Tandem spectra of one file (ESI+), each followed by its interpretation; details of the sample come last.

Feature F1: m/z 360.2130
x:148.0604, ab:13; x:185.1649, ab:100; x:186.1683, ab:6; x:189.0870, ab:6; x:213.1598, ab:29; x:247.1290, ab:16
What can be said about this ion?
C16H30N3O6+; most likely C16H29N3O6 as [M+H]+. No structure assigned. Retention 0.6 min.
Assigned peaks: 148.0604 C5H10NO4+; 185.1649 C10H21N2O+; 189.0870 C7H13N2O4+; 213.1598 C11H21N2O2+; 247.1290 C10H19N2O5+
Possible structures for C16H29N3O6 [M+H]+ (probability): Leu-Val-Glu, CC(C)CC(N)C(=O)NC(C(=O)NC(CCC(=O)O)C(=O)O)C(C)C, p=0.07; Ile-Val-Glu, CCC(C)C(N)C(=O)NC(C(=O)NC(CCC(=O)O)C(=O)O)C(C)C, p=0.05; other, p=0.88

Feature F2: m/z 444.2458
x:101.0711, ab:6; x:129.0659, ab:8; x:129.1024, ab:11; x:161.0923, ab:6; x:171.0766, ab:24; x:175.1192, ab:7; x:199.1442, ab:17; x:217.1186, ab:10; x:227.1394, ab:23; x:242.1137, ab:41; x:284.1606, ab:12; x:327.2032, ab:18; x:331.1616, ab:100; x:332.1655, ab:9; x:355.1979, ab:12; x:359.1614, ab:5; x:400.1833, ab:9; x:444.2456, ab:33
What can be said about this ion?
Ion formula probably C19H34N5O7+. Retention 0.6 min.
Assigned peaks: 101.0711 C4H9N2O+; 129.0659 C5H9N2O2+; 161.0923 C6H13N2O3+; 171.0766 C7H11N2O3+; 175.1192 C6H15N4O2+; 199.1442 C10H19N2O2+; 217.1186 C9H17N2O4+; 227.1394 C11H19N2O3+; 242.1137 C10H16N3O4+; 284.1606 C13H22N3O4+; 327.2032 C15H27N4O4+; 331.1616 C13H23N4O6+; 355.1979 C16H27N4O5+ (loss of C3H7NO2); 400.1833 C16H26N5O7+ (loss of C3H8); 444.2456 C19H34N5O7+ precursor

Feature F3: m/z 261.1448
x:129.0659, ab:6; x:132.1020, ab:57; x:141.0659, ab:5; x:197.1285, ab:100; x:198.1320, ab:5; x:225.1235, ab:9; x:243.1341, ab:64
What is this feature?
[M+H]+ of C11H20N2O5; a weak lead is Glu-Leu, CC(C)CC(NC(=O)C(N)CCC(=O)O)C(=O)O or something close to it. Likely class: Carboxylic acids and derivatives. Retention 0.7 min.
Assigned peaks: 129.0659 C5H9N2O2+; 132.1020 C6H14NO2+; 141.0659 C6H9N2O2+; 197.1285 C10H17N2O2+ (loss of CH2O2 + H2O); 225.1235 C11H17N2O3+ (loss of 2 H2O); 243.1341 C11H19N2O4+ (loss of H2O)
Possible structures for C11H20N2O5 [M+H]+ (probability): Glu-Leu, CC(C)CC(NC(=O)C(N)CCC(=O)O)C(=O)O, p=0.34; glutamylisoleucine, CCC(C)C(NC(=O)C(N)CCC(=O)O)C(=O)O, p=0.05; other, p=0.61

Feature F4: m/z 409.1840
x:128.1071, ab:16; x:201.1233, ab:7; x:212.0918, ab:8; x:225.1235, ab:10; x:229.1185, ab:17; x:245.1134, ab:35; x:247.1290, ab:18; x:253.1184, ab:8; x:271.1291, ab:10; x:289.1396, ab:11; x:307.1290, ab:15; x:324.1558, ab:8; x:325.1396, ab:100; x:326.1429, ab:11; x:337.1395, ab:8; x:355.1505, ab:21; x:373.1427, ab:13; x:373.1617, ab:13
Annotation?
Fragments with one fitting formula: 128.1071 C7H14NO+. Retention 0.7 min.

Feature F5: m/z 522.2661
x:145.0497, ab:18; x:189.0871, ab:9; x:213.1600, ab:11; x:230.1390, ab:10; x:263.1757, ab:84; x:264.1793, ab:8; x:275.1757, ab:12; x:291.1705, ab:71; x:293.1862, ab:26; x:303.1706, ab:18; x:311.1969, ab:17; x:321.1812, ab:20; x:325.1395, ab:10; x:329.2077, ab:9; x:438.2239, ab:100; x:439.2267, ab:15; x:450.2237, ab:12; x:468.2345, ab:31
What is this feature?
Precursor loses 3 H2O to 468.2345. Fragments with one fitting formula: 145.0497 C6H9O4+. Retention 0.7 min.

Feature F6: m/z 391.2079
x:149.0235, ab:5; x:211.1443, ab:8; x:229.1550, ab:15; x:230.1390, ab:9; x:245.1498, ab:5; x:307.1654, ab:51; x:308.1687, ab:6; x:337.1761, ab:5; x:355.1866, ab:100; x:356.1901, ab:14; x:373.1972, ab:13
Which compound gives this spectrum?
Ion formula probably C17H31N2O8+. Retention 0.7 min.
Assigned peaks: 149.0235 C8H5O3+; 211.1443 C11H19N2O2+; 229.1550 C11H21N2O3+; 230.1390 C11H20NO4+; 245.1498 C11H21N2O4+; 307.1654 C16H23N2O4+ (loss of CH8O4); 337.1761 C17H25N2O5+ (loss of 3 H2O); 355.1866 C17H27N2O6+ (loss of 2 H2O); 373.1972 C17H29N2O7+ (loss of H2O)

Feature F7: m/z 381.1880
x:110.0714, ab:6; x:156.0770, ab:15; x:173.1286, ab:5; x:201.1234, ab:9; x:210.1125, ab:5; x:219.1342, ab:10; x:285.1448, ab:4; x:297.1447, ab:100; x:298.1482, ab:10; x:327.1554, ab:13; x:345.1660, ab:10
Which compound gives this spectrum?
C15H29N2O9+; most likely C15H28N2O9 as [M+H]+. No structure assigned. Retention 0.7 min.
Assigned peaks: 173.1286 C8H17N2O2+; 201.1234 C9H17N2O3+; 219.1342 C9H19N2O4+; 285.1448 C13H21N2O5+ (loss of C2H8O4); 297.1447 C14H21N2O5+ (loss of CH8O4); 327.1554 C15H23N2O6+ (loss of 3 H2O); 345.1660 C15H25N2O7+ (loss of 2 H2O)

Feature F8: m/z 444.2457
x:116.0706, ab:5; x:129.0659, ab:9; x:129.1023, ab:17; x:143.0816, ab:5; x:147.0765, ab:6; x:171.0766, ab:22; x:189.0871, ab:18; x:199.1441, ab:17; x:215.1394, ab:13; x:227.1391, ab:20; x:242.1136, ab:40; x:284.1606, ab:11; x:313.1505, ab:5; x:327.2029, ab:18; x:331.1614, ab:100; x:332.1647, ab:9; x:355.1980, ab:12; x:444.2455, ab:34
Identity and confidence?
Ion formula probably C19H34N5O7+. Retention 0.7 min.
Assigned peaks: 116.0706 C5H10NO2+; 129.0659 C5H9N2O2+; 143.0816 C6H11N2O2+; 147.0765 C5H11N2O3+; 171.0766 C7H11N2O3+; 189.0871 C7H13N2O4+; 199.1441 C10H19N2O2+; 215.1394 C10H19N2O3+; 227.1391 C11H19N2O3+; 242.1136 C10H16N3O4+; 284.1606 C13H22N3O4+; 313.1505 C13H21N4O5+; 327.2029 C15H27N4O4+; 331.1614 C13H23N4O6+; 355.1980 C16H27N4O5+ (loss of C3H7NO2); 444.2455 C19H34N5O7+ precursor

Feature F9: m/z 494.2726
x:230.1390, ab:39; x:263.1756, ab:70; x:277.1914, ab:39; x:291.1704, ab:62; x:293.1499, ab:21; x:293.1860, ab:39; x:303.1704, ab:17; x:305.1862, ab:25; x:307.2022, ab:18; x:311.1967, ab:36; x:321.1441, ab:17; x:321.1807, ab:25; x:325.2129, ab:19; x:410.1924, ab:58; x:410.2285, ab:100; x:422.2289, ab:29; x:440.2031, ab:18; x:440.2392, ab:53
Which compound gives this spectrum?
Unassigned. Retention 0.7 min.

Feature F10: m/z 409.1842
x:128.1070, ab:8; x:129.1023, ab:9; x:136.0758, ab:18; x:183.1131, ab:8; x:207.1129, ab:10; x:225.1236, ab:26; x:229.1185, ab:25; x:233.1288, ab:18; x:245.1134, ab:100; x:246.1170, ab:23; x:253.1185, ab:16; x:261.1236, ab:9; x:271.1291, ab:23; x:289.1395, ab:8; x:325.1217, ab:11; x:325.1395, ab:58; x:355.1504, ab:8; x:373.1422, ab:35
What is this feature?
Fragments with one fitting formula: 136.0758 C8H10NO+, 128.1070 C7H14NO+. Retention 0.8 min.

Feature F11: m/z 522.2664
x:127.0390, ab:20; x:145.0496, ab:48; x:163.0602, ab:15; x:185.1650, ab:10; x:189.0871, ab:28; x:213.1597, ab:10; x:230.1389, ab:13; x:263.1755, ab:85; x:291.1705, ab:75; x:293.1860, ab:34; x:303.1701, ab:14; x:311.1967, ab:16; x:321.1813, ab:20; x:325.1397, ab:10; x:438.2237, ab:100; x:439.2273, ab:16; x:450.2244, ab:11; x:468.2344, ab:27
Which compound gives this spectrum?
Precursor loses 3 H2O to 468.2344. Fragments with one fitting formula: 163.0602 C6H11O5+, 145.0496 C6H9O4+, 127.0390 C6H7O3+. Retention 0.8 min.

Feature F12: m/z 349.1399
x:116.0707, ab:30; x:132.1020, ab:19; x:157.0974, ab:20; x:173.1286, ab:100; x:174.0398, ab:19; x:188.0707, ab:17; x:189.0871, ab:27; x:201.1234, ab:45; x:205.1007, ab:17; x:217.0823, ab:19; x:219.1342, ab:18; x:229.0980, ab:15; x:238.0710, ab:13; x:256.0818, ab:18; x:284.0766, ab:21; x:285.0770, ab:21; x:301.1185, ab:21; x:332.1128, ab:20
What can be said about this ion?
Ion formula C17H21N2O6+; adduct and structure open. Retention 0.8 min.
Assigned peaks: 116.0707 C5H10NO2+; 132.1020 C6H14NO2+; 157.0974 C7H13N2O2+; 174.0398 C6H8NO5+; 188.0707 C11H10NO2+; 189.0871 C7H13N2O4+; 201.1234 C9H17N2O3+; 205.1007 C16H13+; 217.0823 C8H13N2O5+; 229.0980 C13H13N2O2+; 238.0710 C11H12NO5+; 256.0818 C11H14NO6+ (loss of C6H7N); 301.1185 C16H17N2O4+ (loss of CH4O2); 332.1128 C17H18NO6+ (loss of NH3)

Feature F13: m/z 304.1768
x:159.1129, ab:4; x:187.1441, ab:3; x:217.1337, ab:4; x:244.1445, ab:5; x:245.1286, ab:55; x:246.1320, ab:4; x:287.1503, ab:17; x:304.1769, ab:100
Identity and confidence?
Likely N=C(N)NCCCC1NC(=O)C(Cc2ccccc2)NC1=O or a close isomer (C15H21N5O2, [M+H]+). Retention 0.9 min.
Assigned peaks: 159.1129 C7H15N2O2+; 187.1441 C9H19N2O2+; 217.1337 C13H17N2O+ (loss of C2H5N3O); 244.1445 C14H18N3O+ (loss of CH4N2O); 245.1286 C14H17N2O2+ (loss of CH5N3); 287.1503 C15H19N4O2+ (loss of NH3); 304.1769 C15H22N5O2+ precursor
Possible structures for C15H21N5O2 [M+H]+ (probability): N=C(N)NCCCC1NC(=O)C(Cc2ccccc2)NC1=O, p=0.73; other, p=0.27

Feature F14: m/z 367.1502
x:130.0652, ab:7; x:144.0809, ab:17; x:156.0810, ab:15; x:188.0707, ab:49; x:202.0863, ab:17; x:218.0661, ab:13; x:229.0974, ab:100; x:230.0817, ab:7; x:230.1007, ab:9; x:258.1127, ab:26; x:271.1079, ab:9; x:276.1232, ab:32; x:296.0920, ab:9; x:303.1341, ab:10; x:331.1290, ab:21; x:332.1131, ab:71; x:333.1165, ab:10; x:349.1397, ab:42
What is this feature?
Likely 1-beta-D-Glucopyranosyl-L-tryptophan, NC(Cc1cn(C2OC(CO)C(O)C(O)C2O)c2ccccc12)C(=O)O or a close isomer (C17H22N2O7, [M+H]+). Retention 0.9 min.
Assigned peaks: 130.0652 C9H8N+; 144.0809 C10H10N+; 156.0810 C11H10N+; 188.0707 C11H10NO2+; 202.0863 C12H12NO2+; 218.0661 C8H12NO6+; 229.0974 C13H13N2O2+; 230.0817 C13H12NO3+; 258.1127 C15H16NO3+; 271.1079 C15H15N2O3+ (loss of C2H8O4); 276.1232 C15H18NO4+ (loss of C2H5NO3); 296.0920 C17H14NO4+ (loss of H9NO3); 303.1341 C16H19N2O4+ (loss of CH2O2 + H2O); 331.1290 C17H19N2O5+ (loss of 2 H2O); 332.1131 C17H18NO6+ (loss of H2O + NH3); 349.1397 C17H21N2O6+ (loss of H2O)
Possible structures for C17H22N2O7 [M+H]+ (probability): Tryptophan 2-C-mannoside, NC(Cc1c(C2OC(CO)C(O)C(O)C2O)[nH]c2ccccc12)C(=O)O, p=0.30; 1-beta-D-Glucopyranosyl-L-tryptophan, NC(Cc1cn(C2OC(CO)C(O)C(O)C2O)c2ccccc12)C(=O)O, p=0.22; O=C(O)C1Cc2c([nH]c3ccccc23)C(C(O)C(O)C(O)C(O)CO)N1, p=0.03; other, p=0.45

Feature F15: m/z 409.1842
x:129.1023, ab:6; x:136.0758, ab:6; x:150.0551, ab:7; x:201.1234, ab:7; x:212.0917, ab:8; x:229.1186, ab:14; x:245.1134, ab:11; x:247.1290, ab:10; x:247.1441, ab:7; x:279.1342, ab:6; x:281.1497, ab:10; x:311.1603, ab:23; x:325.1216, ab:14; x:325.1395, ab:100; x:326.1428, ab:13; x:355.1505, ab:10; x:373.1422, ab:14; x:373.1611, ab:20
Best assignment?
Fragments with one fitting formula: 136.0758 C8H10NO+. Retention 0.9 min.

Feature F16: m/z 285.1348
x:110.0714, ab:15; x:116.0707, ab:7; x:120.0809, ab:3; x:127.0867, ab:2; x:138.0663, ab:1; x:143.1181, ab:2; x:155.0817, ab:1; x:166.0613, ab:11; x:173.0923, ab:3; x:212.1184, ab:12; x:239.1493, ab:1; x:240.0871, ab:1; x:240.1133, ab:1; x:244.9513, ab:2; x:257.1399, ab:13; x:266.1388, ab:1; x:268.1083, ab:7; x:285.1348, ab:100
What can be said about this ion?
[M+H]+ of C15H16N4O2; a weak lead is CYCLO(-HIS-PHE), O=C1NC(Cc2cnc[nH]2)C(=O)NC1Cc1ccccc1 or something close to it. Retention 0.9 min.
Assigned peaks: 110.0714 C5H8N3+; 116.0707 C5H10NO2+; 127.0867 C6H11N2O+; 138.0663 C6H8N3O+; 155.0817 C7H11N2O2+; 166.0613 C7H8N3O2+; 212.1184 C13H14N3+ (loss of C2H3NO2); 240.1133 C14H14N3O+ (loss of CH3NO); 257.1399 C14H17N4O+ (loss of CO); 268.1083 C15H14N3O2+ (loss of NH3); 285.1348 C15H17N4O2+ precursor
Possible structures (probability): CYCLO(-HIS-PHE), O=C1NC(Cc2cnc[nH]2)C(=O)NC1Cc1ccccc1 as [M+H]+, p=0.64; Phe-his, NC(Cc1ccccc1)C(=O)NC(Cc1cnc[nH]1)C(=O)O as [M+H-H2O]+, p=0.07; other, p=0.29

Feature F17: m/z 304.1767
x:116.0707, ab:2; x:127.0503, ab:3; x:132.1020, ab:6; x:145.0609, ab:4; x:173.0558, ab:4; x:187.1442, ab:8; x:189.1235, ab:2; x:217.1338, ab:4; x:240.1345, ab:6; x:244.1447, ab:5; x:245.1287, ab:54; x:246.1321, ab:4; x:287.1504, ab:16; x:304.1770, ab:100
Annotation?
[M+H]+ of C15H21N5O2; a weak lead is N=C(N)NCCCC1NC(=O)C(Cc2ccccc2)NC1=O or something close to it. Retention 0.9 min.
Assigned peaks: 116.0707 C5H10NO2+; 127.0503 C5H7N2O2+; 132.1020 C6H14NO2+; 187.1442 C9H19N2O2+; 217.1338 C13H17N2O+ (loss of C2H5N3O); 244.1447 C14H18N3O+ (loss of CH4N2O); 245.1287 C14H17N2O2+ (loss of CH5N3); 287.1504 C15H19N4O2+ (loss of NH3); 304.1770 C15H22N5O2+ precursor
Possible structures for C15H21N5O2 [M+H]+ (probability): N=C(N)NCCCC1NC(=O)C(Cc2ccccc2)NC1=O, p=0.63; other, p=0.37

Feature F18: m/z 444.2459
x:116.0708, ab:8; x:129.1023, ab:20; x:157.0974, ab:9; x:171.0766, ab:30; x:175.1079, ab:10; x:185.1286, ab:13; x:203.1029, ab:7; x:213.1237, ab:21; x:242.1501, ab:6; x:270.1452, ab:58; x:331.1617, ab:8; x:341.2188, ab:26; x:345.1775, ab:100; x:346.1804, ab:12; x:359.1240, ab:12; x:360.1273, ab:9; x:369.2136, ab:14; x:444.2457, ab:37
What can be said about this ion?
C19H34N5O7+; most likely C19H33N5O7 as [M+H]+. No structure assigned. Retention 1.0 min.
Assigned peaks: 116.0708 C5H10NO2+; 157.0974 C7H13N2O2+; 171.0766 C7H11N2O3+; 175.1079 C7H15N2O3+; 185.1286 C9H17N2O2+; 203.1029 C8H15N2O4+; 213.1237 C10H17N2O3+; 242.1501 C11H20N3O3+; 270.1452 C12H20N3O4+; 331.1617 C13H23N4O6+; 341.2188 C16H29N4O4+; 345.1775 C14H25N4O6+ (loss of C5H9NO); 369.2136 C17H29N4O5+ (loss of C2H5NO2); 444.2457 C19H34N5O7+ precursor

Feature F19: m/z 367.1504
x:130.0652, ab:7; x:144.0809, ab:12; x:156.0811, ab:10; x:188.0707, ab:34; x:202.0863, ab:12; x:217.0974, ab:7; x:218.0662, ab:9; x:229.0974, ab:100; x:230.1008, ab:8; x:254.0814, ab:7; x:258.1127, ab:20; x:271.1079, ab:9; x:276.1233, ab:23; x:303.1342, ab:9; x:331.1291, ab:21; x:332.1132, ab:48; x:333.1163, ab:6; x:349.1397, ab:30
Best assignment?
Likely 1-beta-D-Glucopyranosyl-L-tryptophan, NC(Cc1cn(C2OC(CO)C(O)C(O)C2O)c2ccccc12)C(=O)O or a close isomer (C17H22N2O7, [M+H]+). Retention 1.0 min.
Assigned peaks: 130.0652 C9H8N+; 144.0809 C10H10N+; 156.0811 C11H10N+; 188.0707 C11H10NO2+; 202.0863 C12H12NO2+; 217.0974 C12H13N2O2+; 218.0662 C8H12NO6+; 229.0974 C13H13N2O2+; 254.0814 C15H12NO3+; 258.1127 C15H16NO3+; 271.1079 C15H15N2O3+ (loss of C2H8O4); 276.1233 C15H18NO4+ (loss of C2H5NO3); 303.1342 C16H19N2O4+ (loss of CH2O2 + H2O); 331.1291 C17H19N2O5+ (loss of 2 H2O); 332.1132 C17H18NO6+ (loss of H2O + NH3); 349.1397 C17H21N2O6+ (loss of H2O)
Possible structures for C17H22N2O7 [M+H]+ (probability): Tryptophan 2-C-mannoside, NC(Cc1c(C2OC(CO)C(O)C(O)C2O)[nH]c2ccccc12)C(=O)O, p=0.30; 1-beta-D-Glucopyranosyl-L-tryptophan, NC(Cc1cn(C2OC(CO)C(O)C(O)C2O)c2ccccc12)C(=O)O, p=0.22; O=C(O)C1Cc2c([nH]c3ccccc23)C(C(O)C(O)C(O)C(O)CO)N1, p=0.03; other, p=0.45

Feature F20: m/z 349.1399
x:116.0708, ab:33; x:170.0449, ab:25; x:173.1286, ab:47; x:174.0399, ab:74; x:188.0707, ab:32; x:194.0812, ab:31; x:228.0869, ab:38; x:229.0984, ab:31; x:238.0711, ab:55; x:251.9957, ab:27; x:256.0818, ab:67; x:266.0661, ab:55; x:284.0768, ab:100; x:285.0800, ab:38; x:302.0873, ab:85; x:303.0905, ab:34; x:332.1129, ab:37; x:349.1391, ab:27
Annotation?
Ion formula C17H21N2O6+; adduct and structure open. Retention 1.1 min.
Assigned peaks: 116.0708 C5H10NO2+; 170.0449 C7H8NO4+; 174.0399 C6H8NO5+; 188.0707 C11H10NO2+; 194.0812 C10H12NO3+; 228.0869 C10H14NO5+; 238.0711 C11H12NO5+; 256.0818 C11H14NO6+ (loss of C6H7N); 266.0661 C12H12NO6+ (loss of C5H9N); 332.1129 C17H18NO6+ (loss of NH3); 349.1391 C17H21N2O6+ precursor

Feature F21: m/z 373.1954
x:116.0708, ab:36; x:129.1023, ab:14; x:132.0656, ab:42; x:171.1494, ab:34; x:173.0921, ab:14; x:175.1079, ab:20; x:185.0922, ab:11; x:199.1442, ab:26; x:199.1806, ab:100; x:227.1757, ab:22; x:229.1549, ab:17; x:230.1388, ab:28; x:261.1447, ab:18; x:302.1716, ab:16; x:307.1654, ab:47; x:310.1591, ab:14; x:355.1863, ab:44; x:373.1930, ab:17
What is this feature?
Ion formula probably C17H29N2O7+. This scan alone may not settle the call. Retention 1.1 min.
Assigned peaks: 116.0708 C5H10NO2+; 132.0656 C5H10NO3+; 171.1494 C9H19N2O+; 173.0921 C7H13N2O3+; 175.1079 C7H15N2O3+; 185.0922 C8H13N2O3+; 199.1442 C10H19N2O2+; 199.1806 C11H23N2O+; 227.1757 C12H23N2O2+; 229.1549 C11H21N2O3+; 230.1388 C11H20NO4+; 261.1447 C11H21N2O5+; 307.1654 C16H23N2O4+ (loss of CH6O3); 355.1863 C17H27N2O6+ (loss of H2O); 373.1930 C17H29N2O7+ precursor

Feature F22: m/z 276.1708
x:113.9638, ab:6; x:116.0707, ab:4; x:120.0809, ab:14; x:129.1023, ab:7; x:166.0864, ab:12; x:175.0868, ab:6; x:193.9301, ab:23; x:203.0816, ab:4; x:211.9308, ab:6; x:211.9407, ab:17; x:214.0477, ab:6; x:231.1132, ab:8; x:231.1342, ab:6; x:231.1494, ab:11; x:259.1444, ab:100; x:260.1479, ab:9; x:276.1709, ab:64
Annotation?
Ion formula probably C15H22N3O2+. Retention 1.1 min.
Assigned peaks: 116.0707 C5H10NO2+; 166.0864 C9H12NO2+; 175.0868 C10H11N2O+; 203.0816 C11H11N2O2+ (loss of C4H11N); 231.1132 C13H15N2O2+ (loss of C2H7N); 231.1494 C14H19N2O+ (loss of CH3NO); 259.1444 C15H19N2O2+ (loss of NH3); 276.1709 C15H22N3O2+ precursor
Possible structures for C15H21N3O2 [M+H]+ (probability): 3-(4-aminobutyl)-6-benzylpiperazine-2,5-dione, NCCCCC1NC(=O)C(Cc2ccccc2)NC1=O, p=0.28; other, p=0.72

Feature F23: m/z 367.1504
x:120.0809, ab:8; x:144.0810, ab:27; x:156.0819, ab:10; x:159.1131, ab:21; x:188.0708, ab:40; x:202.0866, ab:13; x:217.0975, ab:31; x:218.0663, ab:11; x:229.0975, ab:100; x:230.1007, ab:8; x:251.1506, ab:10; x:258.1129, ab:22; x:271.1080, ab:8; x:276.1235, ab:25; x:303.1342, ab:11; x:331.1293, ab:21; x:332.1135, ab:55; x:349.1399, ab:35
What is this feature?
Likely 1-beta-D-Glucopyranosyl-L-tryptophan, NC(Cc1cn(C2OC(CO)C(O)C(O)C2O)c2ccccc12)C(=O)O or a close isomer (C17H22N2O7, [M+H]+). Retention 1.1 min.
Assigned peaks: 144.0810 C10H10N+; 156.0819 C11H10N+; 159.1131 C7H15N2O2+; 188.0708 C11H10NO2+; 202.0866 C12H12NO2+; 217.0975 C12H13N2O2+; 218.0663 C8H12NO6+; 229.0975 C13H13N2O2+; 258.1129 C15H16NO3+; 271.1080 C15H15N2O3+ (loss of C2H8O4); 276.1235 C15H18NO4+ (loss of C2H5NO3); 303.1342 C16H19N2O4+ (loss of CH2O2 + H2O); 331.1293 C17H19N2O5+ (loss of 2 H2O); 332.1135 C17H18NO6+ (loss of H2O + NH3); 349.1399 C17H21N2O6+ (loss of H2O)
Possible structures for C17H22N2O7 [M+H]+ (probability): Tryptophan 2-C-mannoside, NC(Cc1c(C2OC(CO)C(O)C(O)C2O)[nH]c2ccccc12)C(=O)O, p=0.30; 1-beta-D-Glucopyranosyl-L-tryptophan, NC(Cc1cn(C2OC(CO)C(O)C(O)C2O)c2ccccc12)C(=O)O, p=0.22; O=C(O)C1Cc2c([nH]c3ccccc23)C(C(O)C(O)C(O)C(O)CO)N1, p=0.03; other, p=0.45

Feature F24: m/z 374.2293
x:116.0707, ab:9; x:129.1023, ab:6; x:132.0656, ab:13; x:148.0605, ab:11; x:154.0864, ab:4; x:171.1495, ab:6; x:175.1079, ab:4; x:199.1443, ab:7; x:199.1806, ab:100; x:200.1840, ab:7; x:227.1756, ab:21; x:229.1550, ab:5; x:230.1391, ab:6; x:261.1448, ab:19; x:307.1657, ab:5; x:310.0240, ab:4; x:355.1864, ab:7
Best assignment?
[M+H]+ of C17H31N3O6; a weak lead is Leu-Ile-Glu, CCC(C)C(NC(=O)C(N)CC(C)C)C(=O)NC(CCC(=O)O)C(=O)O or something close to it. Retention 1.1 min.
Assigned peaks: 116.0707 C5H10NO2+; 132.0656 C5H10NO3+; 148.0605 C5H10NO4+; 154.0864 C8H12NO2+; 171.1495 C9H19N2O+; 175.1079 C7H15N2O3+; 199.1443 C10H19N2O2+; 199.1806 C11H23N2O+; 227.1756 C12H23N2O2+; 229.1550 C11H21N2O3+; 230.1391 C11H20NO4+; 261.1448 C11H21N2O5+; 307.1657 C16H23N2O4+ (loss of CH9NO2)
Possible structures for C17H31N3O6 [M+H]+ (probability): Leu-Leu-Glu, CC(C)CC(N)C(=O)NC(CC(C)C)C(=O)NC(CCC(=O)O)C(=O)O, p=0.15; Ile-Ile-Glu, CCC(C)C(N)C(=O)NC(C(=O)NC(CCC(=O)O)C(=O)O)C(C)CC, p=0.06; Ile-Leu-Glu, CCC(C)C(N)C(=O)NC(CC(C)C)C(=O)NC(CCC(=O)O)C(=O)O, p=0.04; Leu-Ile-Glu, CCC(C)C(NC(=O)C(N)CC(C)C)C(=O)NC(CCC(=O)O)C(=O)O, p=0.03; other, p=0.72

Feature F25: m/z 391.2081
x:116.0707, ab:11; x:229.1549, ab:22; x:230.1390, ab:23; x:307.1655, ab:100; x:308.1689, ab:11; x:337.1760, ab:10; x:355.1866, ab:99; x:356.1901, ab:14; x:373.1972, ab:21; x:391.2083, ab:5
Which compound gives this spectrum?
Ion formula probably C17H31N2O8+. Retention 1.2 min.
Assigned peaks: 116.0707 C5H10NO2+; 229.1549 C11H21N2O3+; 230.1390 C11H20NO4+; 307.1655 C16H23N2O4+ (loss of CH8O4); 337.1760 C17H25N2O5+ (loss of 3 H2O); 355.1866 C17H27N2O6+ (loss of 2 H2O); 373.1972 C17H29N2O7+ (loss of H2O); 391.2083 C17H31N2O8+ precursor

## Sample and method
Source: Actinobacteria bacterium OK074
MS platform: Q Exactive
Study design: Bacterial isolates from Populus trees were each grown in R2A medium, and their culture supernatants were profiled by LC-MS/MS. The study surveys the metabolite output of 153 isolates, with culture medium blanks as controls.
Sample: medium: R2A; material: culture supernatant; method: C18 reverse phase, positive mode, Q Exactive; strain: Actinobacteria bacterium OK074; extract: methanol-water (1:1)
Study: Populus trees 153 microbial isolates
Accession: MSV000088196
